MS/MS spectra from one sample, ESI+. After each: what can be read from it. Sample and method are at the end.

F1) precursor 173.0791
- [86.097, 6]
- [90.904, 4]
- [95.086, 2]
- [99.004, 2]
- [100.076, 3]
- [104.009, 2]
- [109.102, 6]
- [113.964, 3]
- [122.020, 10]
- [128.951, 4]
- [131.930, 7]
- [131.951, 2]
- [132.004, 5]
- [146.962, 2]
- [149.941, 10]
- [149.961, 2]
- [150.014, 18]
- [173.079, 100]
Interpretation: Small ions: 100.076 C5H10NO+. Observed at 35 s.

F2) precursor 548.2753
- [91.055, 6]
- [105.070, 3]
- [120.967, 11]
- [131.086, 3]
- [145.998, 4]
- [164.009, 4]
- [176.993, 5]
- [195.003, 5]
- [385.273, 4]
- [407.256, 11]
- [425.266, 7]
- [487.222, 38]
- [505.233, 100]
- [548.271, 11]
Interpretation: A weak lead: LPE 22:6, C27H44NO7P, [M+Na]+. (p = 0.58). Observed at 540 s.
Assigned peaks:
  548.271 C27H44NNaO7P+ (precursor)
  505.233 C25H39NaO7P+ loss of C2H5N
  487.222 C25H37NaO6P+ loss of C2H7NO
  407.256 C25H36NaO3+
  195.003 C3H9NaO6P+
  176.993 C3H7NaO5P+
  145.998 C2H6NNaO3P+
  91.055 C7H7+

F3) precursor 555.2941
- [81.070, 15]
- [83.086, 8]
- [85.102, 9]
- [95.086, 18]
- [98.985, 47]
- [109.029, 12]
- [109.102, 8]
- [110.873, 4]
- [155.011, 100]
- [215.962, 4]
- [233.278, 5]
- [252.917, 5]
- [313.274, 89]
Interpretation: Likely the lipid LPI 16:0 (C25H49O12P, [M+H-H2O]+). (p = 0.80). Observed at 548 s.
Assigned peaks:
  313.274 C19H37O3+
  155.011 C3H8O5P+
  109.102 C8H13+
  109.029 C6H5O2+
  98.985 H4O4P+
  95.086 C7H11+
  85.102 C6H13+
  83.086 C6H11+
  81.070 C6H9+

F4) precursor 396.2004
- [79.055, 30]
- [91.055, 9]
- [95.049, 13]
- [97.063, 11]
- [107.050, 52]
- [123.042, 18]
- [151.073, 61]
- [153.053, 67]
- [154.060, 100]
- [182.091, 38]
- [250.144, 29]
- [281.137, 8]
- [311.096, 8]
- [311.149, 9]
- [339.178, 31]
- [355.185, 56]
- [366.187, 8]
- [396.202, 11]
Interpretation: Losses from the precursor: C6H10O4 to 250.144. Small ions: 107.050 C7H7O+, 95.049 C6H7O+, 91.055 C7H7+, 79.055 C6H7+. Observed at 543 s.

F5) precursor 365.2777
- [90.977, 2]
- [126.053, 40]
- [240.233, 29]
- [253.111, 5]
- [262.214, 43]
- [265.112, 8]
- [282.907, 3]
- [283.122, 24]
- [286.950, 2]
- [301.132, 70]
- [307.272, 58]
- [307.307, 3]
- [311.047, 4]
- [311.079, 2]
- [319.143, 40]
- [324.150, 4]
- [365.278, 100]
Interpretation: Best ion formula, uncertain: C19H38N2NaO3+. (p = 0.67). Observed at 435 s.
Assigned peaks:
  365.278 C19H38N2NaO3+ (precursor)
  307.272 C17H36N2NaO+ loss of C2H2O2
  262.214 C15H29NNaO+
  240.233 C15H30NO+
  126.053 C4H9NNaO2+

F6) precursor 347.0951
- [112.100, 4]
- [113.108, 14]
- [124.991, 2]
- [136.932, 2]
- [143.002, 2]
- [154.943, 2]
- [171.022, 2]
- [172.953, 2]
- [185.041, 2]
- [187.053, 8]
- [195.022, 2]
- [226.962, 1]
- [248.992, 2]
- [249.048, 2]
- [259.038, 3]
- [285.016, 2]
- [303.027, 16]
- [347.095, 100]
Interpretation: Best ion formula, uncertain: C12H20NaO10+. Another ion of the same compound would help confirm this. Observed at 24 s.

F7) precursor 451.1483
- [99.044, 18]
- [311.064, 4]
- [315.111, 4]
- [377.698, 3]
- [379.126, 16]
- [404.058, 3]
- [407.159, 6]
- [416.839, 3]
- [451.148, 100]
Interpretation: Losses from the precursor: CO2 to 407.159. Small ions: 99.044 C5H7O2+. Observed at 425 s.

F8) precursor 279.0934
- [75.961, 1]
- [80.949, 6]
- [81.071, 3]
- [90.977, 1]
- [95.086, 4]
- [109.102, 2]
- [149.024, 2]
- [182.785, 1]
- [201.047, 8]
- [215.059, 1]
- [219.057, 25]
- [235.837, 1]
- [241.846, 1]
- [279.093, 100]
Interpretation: Best ion formula, uncertain: C18H16OP+. Observed at 233 s.

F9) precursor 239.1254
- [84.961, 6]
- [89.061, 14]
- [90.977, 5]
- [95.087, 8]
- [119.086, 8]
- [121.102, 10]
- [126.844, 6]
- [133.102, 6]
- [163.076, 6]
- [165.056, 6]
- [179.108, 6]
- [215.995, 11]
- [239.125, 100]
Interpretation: [M+Na]+ of C11H20O4; best candidate, uncertain: Dimethyl azelate, COC(=O)CCCCCCCC(=O)OC. Class: Fatty Acyls. Another ion of the same compound would help confirm this. (p = 0.64). Observed at 455 s.
Assigned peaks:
  239.125 C11H20NaO4+ (precursor)
  179.108 C11H15O2+ loss of H5NaO2
  133.102 C10H13+
  121.102 C9H13+
  119.086 C9H11+
  95.087 C7H11+
  89.061 C4H9O2+

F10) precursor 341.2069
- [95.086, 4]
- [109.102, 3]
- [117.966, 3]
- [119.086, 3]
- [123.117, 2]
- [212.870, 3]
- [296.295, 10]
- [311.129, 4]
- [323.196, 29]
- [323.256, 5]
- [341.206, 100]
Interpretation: Small ions: 123.117 C9H15+, 119.086 C9H11+, 109.102 C8H13+, 95.086 C7H11+. Observed at 560 s.

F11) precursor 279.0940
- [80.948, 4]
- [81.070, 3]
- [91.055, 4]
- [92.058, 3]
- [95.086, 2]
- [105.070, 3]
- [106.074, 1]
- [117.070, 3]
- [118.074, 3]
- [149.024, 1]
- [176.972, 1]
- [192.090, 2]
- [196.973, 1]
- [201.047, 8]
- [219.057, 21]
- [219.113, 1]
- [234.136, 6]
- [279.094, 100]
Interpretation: Best ion formula, uncertain: C18H16OP+. Observed at 421 s.

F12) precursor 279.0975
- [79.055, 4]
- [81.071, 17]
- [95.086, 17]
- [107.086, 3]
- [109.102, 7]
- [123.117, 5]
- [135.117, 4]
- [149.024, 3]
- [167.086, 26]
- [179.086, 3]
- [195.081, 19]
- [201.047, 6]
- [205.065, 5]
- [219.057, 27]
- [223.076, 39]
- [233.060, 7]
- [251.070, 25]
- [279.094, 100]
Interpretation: Small ions: 135.117 C10H15+, 123.117 C9H15+, 109.102 C8H13+, 107.086 C8H11+, 95.086 C7H11+, 81.071 C6H9+, 79.055 C6H7+. Observed at 556 s.

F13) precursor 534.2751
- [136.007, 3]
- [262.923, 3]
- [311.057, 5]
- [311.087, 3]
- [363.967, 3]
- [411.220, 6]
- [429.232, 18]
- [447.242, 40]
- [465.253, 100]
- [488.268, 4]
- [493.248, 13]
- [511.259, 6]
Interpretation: Unassigned. Observed at 413 s.

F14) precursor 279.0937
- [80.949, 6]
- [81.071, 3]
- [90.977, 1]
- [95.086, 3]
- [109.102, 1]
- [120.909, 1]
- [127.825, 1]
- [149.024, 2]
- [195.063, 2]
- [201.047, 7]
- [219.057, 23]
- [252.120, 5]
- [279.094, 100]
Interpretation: Best ion formula, uncertain: C18H16OP+. Observed at 286 s.

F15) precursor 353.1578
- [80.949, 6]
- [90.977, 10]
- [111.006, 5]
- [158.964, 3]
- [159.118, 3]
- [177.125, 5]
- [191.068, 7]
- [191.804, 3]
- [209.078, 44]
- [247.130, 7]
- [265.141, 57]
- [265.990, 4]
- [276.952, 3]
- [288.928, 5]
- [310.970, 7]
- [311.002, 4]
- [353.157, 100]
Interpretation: C16H26NaO7+; most likely C16H26O7 as [M+Na]+. No structure assigned. (p = 0.79). Observed at 220 s.
Assigned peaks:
  353.157 C16H26NaO7+ (precursor)
  265.141 C13H22NaO4+ loss of C3H4O3
  209.078 C9H14NaO4+
  191.068 C9H12NaO3+
  177.125 C10H18NaO+
  159.118 C12H15+
  111.006 C3H4NaO3+

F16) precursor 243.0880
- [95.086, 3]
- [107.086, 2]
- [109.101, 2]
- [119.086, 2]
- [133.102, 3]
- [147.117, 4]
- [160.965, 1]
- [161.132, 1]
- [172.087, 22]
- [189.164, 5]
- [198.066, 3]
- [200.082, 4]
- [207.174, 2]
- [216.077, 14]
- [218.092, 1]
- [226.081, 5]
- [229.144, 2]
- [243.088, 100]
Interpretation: [M+H]+ of C12H10N4O2; best candidate, uncertain: lumichrome, Cc1cc2nc3[nH]c(=O)[nH]c(=O)c3nc2cc1C. Class: Pteridines and derivatives. A better scan would help confirm this. (p = 0.54). Observed at 443 s.
Assigned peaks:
  243.088 C12H11N4O2+ (precursor)
  216.077 C11H10N3O2+ loss of HCN
  200.082 C11H10N3O+ loss of HNCO
  198.066 C11H8N3O+ loss of CH3NO
  172.087 C10H10N3+ loss of C2HNO2
  119.086 C9H11+
Candidates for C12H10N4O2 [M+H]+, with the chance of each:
  0.54 lumichrome, Cc1cc2nc3[nH]c(=O)[nH]c(=O)c3nc2cc1C
  0.46 other

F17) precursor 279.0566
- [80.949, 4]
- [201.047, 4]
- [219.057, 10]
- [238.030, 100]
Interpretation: Formula candidates: C9H16N2O4PS+ 0.09. Observed at 291 s.

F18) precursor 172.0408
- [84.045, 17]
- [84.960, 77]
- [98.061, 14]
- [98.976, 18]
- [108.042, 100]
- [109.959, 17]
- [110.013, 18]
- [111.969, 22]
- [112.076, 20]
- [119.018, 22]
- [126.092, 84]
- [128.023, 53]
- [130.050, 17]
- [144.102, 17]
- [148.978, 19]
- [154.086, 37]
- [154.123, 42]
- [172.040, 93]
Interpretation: Ion formula C5H11NNaO2S+; adduct and structure open. Another ion of the same compound would help confirm this. Observed at 24 s.

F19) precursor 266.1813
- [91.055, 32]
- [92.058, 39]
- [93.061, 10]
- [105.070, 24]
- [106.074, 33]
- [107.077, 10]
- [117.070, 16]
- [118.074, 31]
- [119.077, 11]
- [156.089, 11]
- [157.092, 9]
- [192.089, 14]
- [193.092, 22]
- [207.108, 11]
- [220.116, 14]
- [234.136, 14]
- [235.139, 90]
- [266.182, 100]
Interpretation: Losses from the precursor: CH5N to 235.139, C3H9N to 207.108. Observed at 372 s.

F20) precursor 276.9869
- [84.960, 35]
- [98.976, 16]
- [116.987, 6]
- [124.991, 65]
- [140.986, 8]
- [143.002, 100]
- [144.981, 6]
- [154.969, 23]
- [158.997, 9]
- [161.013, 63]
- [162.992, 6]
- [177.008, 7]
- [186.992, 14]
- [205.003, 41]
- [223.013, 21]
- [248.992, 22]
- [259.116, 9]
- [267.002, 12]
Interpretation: Reads as calcium adduct ion (CaC7H9O9+). (p = 0.80). Observed at 25 s.

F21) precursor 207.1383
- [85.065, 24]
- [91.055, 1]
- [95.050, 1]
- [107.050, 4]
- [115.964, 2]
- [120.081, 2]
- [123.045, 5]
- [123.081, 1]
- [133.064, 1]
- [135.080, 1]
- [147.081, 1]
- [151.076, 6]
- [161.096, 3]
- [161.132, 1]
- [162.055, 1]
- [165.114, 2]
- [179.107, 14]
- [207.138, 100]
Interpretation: Losses from the precursor: C2H4 to 179.107, C2H6O to 161.096, C4H8 to 151.076. Formula candidates: C13H19O2+ 0.83. Assuming C13H19O2+: assigned ions: 179.107 C11H15O2+, 161.132 C12H17+, 161.096 C11H13O+, 151.076 C9H11O2+, 147.081 C10H11O+, 135.080 C9H11O+, 123.081 C8H11O+, 123.045 C7H7O2+, 107.050 C7H7O+, 95.050 C6H7O+, 91.055 C7H7+, 85.065 C5H9O+. Observed at 543 s.

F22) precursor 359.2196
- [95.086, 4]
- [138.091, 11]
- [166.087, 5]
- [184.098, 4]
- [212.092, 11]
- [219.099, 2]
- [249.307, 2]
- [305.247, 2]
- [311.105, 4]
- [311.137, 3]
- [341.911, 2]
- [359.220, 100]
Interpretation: Ion formula C20H32NaO4+; adduct and structure open. Another ion of the same compound would help confirm this. Observed at 530 s.

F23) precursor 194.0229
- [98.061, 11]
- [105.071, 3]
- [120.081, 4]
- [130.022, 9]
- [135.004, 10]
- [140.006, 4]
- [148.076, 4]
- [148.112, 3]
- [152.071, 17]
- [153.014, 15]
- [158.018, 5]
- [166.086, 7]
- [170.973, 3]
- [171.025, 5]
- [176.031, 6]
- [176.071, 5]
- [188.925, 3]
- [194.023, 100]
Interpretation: Small ions: 98.061 C5H8NO+. Observed at 24 s.

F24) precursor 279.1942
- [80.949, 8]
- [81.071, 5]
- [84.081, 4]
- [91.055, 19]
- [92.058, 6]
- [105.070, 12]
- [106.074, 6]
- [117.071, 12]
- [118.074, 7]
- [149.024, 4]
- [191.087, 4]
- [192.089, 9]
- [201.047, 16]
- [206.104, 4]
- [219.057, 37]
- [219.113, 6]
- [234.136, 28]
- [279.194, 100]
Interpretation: Ion formula C20H24N+; adduct and structure open. What was isolated is the M+1 isotope of that ion. Observed at 406 s.

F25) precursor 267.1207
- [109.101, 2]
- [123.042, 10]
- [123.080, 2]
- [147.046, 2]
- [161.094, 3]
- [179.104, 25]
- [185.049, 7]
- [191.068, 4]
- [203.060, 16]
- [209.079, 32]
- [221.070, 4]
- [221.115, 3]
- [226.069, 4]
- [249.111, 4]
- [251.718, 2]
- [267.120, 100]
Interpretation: C12H20NaO5+; most likely C12H20O5 as [M+Na]+. No structure assigned. (p = 0.86). Observed at 178 s.
Assigned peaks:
  267.120 C12H20NaO5+ (precursor)
  249.111 C12H18NaO4+ loss of H2O
  221.115 C11H18NaO3+ loss of CH2O2
  209.079 C9H14NaO4+ loss of C3H6O
  191.068 C9H12NaO3+ loss of C3H8O2
  179.104 C9H16NaO2+ loss of C3H4O3
  161.094 C9H14NaO+
  123.080 C8H11O+
  123.042 C5H8NaO2+
  109.101 C8H13+

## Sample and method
Organism or sample type: Mus musculus
Acquired on: Q Exactive
Preparation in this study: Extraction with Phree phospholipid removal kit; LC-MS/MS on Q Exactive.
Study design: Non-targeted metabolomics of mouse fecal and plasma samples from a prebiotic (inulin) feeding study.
Treatment: inulin prebiotic
Material: plasma
Extract: Phree phospholipid removal kit
Dataset: Plasma and Fecal Samples
Repository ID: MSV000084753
